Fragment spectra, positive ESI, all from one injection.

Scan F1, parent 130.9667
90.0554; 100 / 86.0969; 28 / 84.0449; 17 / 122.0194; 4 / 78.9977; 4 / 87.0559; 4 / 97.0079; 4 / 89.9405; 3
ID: Likely iron adduct ion: FeC2H5NO2+. This scan alone may not settle the call. Elutes at 0.9 min.

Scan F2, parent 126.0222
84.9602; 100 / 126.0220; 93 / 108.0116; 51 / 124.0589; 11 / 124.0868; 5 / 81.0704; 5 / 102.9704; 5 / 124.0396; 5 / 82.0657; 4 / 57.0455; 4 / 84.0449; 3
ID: Composition C2H8NO3S+; not identified further. Elutes at 0.9 min.

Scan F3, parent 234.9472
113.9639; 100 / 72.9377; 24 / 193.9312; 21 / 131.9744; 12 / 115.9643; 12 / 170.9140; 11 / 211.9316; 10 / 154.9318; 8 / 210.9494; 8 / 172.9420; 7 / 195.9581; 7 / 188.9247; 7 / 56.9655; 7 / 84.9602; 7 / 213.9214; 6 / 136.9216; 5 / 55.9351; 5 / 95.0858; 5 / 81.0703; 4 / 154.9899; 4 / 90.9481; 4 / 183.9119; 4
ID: Reads as inorganic or metal-containing ion. Elutes at 0.9 min.

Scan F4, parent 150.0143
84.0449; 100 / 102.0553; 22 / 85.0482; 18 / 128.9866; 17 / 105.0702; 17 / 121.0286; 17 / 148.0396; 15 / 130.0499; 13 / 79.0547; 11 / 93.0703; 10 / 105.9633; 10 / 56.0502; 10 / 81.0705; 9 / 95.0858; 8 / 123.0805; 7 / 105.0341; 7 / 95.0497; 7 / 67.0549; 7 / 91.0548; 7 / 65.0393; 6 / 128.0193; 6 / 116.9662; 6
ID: Not annotated. Elutes at 0.9 min.

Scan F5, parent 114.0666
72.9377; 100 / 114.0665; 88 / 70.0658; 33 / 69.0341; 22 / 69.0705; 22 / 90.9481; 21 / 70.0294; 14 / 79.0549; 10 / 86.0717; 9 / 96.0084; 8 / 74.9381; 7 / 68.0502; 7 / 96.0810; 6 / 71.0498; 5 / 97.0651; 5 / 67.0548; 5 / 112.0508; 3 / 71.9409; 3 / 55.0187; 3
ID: Ion formula probably C4H8N3O+. This scan alone may not settle the call. Elutes at 0.9 min.

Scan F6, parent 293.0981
160.0603; 100 C6H10NO4+ loss of C4H7NO4 / 170.9141; 71 / 132.0659; 69 C5H10NO3+ loss of C5H7NO5 / 188.9245; 52 / 121.0284; 38 C7H5O2+ loss of C3H12N2O6 / 274.0931; 37 / 154.9418; 31 / 136.9311; 29 / 70.0657; 29 C4H8N+ / 293.0983; 29 C10H17N2O8+ precursor / 84.0451; 25 C4H6NO+ / 252.9107; 24 / 268.8883; 24 / 86.0606; 22 C4H8NO+ / 137.0459; 22 C4H9O5+ loss of C6H8N2O3 / 60.0451; 21 C2H6NO+ / 130.0498; 20 C5H8NO3+ loss of C5H9NO5 / 74.0607; 12 C3H8NO+ / 167.0333; 12 / 126.0219; 12 / 159.0276; 12 / 172.9528; 11
ID: [M+H]+ of C10H16N2O8; best candidate, uncertain: EDTA, O=C(O)CN(CCN(CC(=O)O)CC(=O)O)CC(=O)O. Likely class: Carboxylic acids and derivatives. Elutes at 0.9 min.
Structure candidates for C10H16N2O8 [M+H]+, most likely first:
EDTA, O=C(O)CN(CCN(CC(=O)O)CC(=O)O)CC(=O)O, p=0.57
O=COCN(CCN(COC=O)CC(=O)O)CC(=O)O, p=0.05
O=CC(O)N(CCN(CC(=O)O)CC(=O)O)CC(=O)O, p=0.04
CC(=O)ON(CCN(CC(=O)O)CC(=O)O)CC(=O)O, p=0.04
something else, p=0.30

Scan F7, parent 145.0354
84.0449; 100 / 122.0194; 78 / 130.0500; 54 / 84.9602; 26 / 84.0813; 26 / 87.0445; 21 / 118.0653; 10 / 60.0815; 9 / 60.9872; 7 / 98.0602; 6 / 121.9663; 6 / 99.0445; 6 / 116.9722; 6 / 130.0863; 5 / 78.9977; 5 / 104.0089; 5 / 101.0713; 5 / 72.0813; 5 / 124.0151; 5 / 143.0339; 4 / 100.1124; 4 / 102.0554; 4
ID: Low-mass fragments fit 87.0445 C4H7O2+. Elutes at 0.9 min.

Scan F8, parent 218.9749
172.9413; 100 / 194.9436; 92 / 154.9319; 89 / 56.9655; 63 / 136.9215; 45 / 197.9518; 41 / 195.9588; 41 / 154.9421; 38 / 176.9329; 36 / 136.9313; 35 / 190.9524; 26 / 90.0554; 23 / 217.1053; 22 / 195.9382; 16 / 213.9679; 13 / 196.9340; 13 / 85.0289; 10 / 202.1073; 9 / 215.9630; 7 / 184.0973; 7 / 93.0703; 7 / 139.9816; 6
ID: Reads as inorganic or metal-containing ion. Elutes at 1.0 min.

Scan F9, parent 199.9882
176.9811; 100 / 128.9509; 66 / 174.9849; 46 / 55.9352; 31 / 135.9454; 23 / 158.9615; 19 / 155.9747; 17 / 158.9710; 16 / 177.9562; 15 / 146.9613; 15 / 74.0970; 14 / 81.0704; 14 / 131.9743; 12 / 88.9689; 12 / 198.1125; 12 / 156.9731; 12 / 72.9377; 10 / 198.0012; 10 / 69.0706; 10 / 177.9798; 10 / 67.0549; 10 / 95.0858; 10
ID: Reads as inorganic or metal-containing ion. Elutes at 1.0 min.

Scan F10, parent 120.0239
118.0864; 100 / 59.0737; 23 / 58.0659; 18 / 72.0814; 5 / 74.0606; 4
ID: No annotation. Elutes at 1.0 min.

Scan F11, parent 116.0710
70.0658; 100 C4H8N+ loss of CH2O2 / 114.0916; 48 / 59.0737; 47 / 58.0658; 45 C3H8N+ loss of C2H2O2 / 114.0665; 35 / 72.0814; 33 C4H10N+ loss of CO2 / 116.0708; 24 C5H10NO2+ precursor / 69.0705; 17 / 74.9382; 15 / 55.0550; 6 C4H7+ loss of CH3NO2 / 79.0549; 6 / 92.9486; 5 / 71.0690; 5 / 97.0652; 5 / 76.9335; 5 / 72.9376; 4 / 72.0450; 4 C3H6NO+ loss of C2H4O / 56.9655; 4 / 96.0813; 4 / 86.0717; 4 / 87.0446; 4 / 74.0243; 3
ID: [M+H]+ of C5H9NO2; best candidate, uncertain: Proline, O=C(O)C1CCCN1. Elutes at 1.0 min.
Structure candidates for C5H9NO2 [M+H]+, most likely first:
Proline, O=C(O)C1CCCN1, p=0.51
Allylglycine, C=CCC(N)C(=O)O, p=0.07
something else, p=0.42

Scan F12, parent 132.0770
90.0554; 100 C3H8NO2+ loss of CH2N2 / 132.0768; 64 C4H10N3O2+ precursor / 86.0970; 12 / 84.0449; 5 / 122.0197; 5 / 87.0556; 4 C3H7N2O+ loss of CH3NO / 91.0587; 4
ID: Likely Creatine, CN(CC(=O)O)C(=N)N (C4H9N3O2, [M+H]+). Elutes at 1.0 min.
Structure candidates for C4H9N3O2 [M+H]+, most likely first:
Creatine, CN(CC(=O)O)C(=N)N, p=0.87
something else, p=0.13

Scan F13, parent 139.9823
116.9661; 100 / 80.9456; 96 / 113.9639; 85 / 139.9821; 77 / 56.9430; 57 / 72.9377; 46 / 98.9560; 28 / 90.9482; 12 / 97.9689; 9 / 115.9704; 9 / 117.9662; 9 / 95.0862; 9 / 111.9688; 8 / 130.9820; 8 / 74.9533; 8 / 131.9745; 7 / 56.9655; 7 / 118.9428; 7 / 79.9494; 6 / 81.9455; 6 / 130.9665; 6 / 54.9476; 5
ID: Reads as inorganic or metal-containing ion. Elutes at 1.0 min.

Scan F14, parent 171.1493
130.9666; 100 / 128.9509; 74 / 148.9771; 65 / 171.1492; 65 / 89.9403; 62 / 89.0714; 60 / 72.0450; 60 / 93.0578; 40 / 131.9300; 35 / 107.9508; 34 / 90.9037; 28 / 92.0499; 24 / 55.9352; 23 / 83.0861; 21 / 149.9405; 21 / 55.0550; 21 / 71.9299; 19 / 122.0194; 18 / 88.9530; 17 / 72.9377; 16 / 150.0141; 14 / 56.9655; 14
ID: Ion formula probably C9H19N2O+. This scan alone may not settle the call. Some main peaks are unassigned, so the spectrum may be mixed. Elutes at 1.0 min.

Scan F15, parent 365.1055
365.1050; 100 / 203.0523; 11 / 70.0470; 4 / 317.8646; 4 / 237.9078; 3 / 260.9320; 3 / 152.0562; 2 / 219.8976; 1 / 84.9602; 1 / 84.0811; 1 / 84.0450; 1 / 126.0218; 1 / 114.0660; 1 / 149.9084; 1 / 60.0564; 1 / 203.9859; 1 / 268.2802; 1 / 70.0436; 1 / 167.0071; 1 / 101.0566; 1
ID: Composition C12H22NaO11+; not identified further. This scan alone may not settle the call. Elutes at 1.0 min.

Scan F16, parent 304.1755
113.0600; 100 C6H9O2+ loss of C8H17NO4 / 181.9796; 40 / 199.9904; 17 / 163.9688; 12 / 279.9464; 12 / 69.0341; 12 C4H5O+ / 114.0633; 7 / 60.0564; 5 / 208.8837; 5 / 280.8685; 4 / 56.9656; 4
ID: [M+NH4]+ of C14H22O6; best candidate, uncertain: C=C(C)C(=O)OCCOCCOCCOC(=O)C(=C)C. Elutes at 1.0 min.
Structure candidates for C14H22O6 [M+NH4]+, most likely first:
C=C(C)C(=O)OCCOCCOCCOC(=O)C(=C)C, p=0.70
something else, p=0.30

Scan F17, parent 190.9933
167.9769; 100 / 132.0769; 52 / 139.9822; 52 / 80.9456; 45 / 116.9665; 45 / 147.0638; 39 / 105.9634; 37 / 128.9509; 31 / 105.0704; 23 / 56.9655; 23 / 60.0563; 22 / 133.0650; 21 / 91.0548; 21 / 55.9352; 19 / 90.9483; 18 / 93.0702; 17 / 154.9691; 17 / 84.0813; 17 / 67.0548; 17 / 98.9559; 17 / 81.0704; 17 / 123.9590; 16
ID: Reads as inorganic or metal-containing ion. This scan alone may not settle the call. Elutes at 1.0 min.

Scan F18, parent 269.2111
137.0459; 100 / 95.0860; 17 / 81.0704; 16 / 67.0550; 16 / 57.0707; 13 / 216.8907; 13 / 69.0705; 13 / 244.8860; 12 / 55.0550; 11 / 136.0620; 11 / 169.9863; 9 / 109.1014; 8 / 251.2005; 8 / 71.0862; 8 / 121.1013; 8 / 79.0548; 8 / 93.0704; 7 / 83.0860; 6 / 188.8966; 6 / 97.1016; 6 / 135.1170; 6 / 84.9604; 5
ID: Composition C16H29O3+; not identified further. Some main peaks are unassigned, so the spectrum may be mixed. Elutes at 1.0 min.

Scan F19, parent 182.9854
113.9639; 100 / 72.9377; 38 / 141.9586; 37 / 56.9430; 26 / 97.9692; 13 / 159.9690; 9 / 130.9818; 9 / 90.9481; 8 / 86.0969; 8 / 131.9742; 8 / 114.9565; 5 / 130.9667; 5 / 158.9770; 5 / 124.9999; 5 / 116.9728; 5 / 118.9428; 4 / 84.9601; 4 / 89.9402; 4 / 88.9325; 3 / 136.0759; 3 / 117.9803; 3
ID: Reads as inorganic or metal-containing ion. Elutes at 1.0 min.

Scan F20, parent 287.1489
113.0599; 100 C6H9O2+ loss of C8H14O4 / 60.0563; 18 / 69.0340; 17 C4H5O+ / 223.9699; 14 / 181.9790; 10 / 86.0969; 9 / 114.0635; 9 / 70.0657; 8 / 270.9147; 8 / 182.9557; 8 / 84.0814; 8 / 84.9603; 7 / 81.0705; 4 C6H9+ / 287.1454; 4 / 69.0706; 4 / 265.8947; 3 / 79.0548; 3 / 262.9136; 3 / 113.9639; 3 / 208.9443; 3 / 163.9688; 3 / 199.9896; 3
ID: [M+H]+ of C14H22O6; best candidate, uncertain: C=C(C)C(=O)OCCOCCOCCOC(=O)C(=C)C. Elutes at 1.0 min.
Structure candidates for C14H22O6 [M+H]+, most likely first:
C=C(C)C(=O)OCCOCCOCCOC(=O)C(=C)C, p=0.62
something else, p=0.38

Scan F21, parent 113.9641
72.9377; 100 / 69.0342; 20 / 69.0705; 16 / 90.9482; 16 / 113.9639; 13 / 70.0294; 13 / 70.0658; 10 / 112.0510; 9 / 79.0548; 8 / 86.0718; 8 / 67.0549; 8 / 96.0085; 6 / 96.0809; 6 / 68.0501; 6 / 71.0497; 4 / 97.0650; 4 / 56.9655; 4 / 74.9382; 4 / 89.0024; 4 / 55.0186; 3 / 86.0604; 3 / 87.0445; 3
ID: Unknown. Elutes at 1.0 min.

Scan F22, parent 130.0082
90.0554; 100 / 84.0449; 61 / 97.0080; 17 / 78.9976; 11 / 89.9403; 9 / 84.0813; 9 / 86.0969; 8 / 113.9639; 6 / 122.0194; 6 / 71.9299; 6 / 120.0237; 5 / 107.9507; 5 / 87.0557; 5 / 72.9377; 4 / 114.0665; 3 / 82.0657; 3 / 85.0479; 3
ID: Not annotated. Elutes at 1.0 min.

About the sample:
Organism: Mus musculus
Instrument: Q Exactive
Study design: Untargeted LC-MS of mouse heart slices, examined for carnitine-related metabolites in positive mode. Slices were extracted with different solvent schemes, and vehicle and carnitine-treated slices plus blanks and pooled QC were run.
Sample: extract: methanol-water (1:1); material: heart slices; method: C8 column, positive mode, Q Exactive; latitude and longitude as deposited: 35.19 N, 97.44 W
Dataset: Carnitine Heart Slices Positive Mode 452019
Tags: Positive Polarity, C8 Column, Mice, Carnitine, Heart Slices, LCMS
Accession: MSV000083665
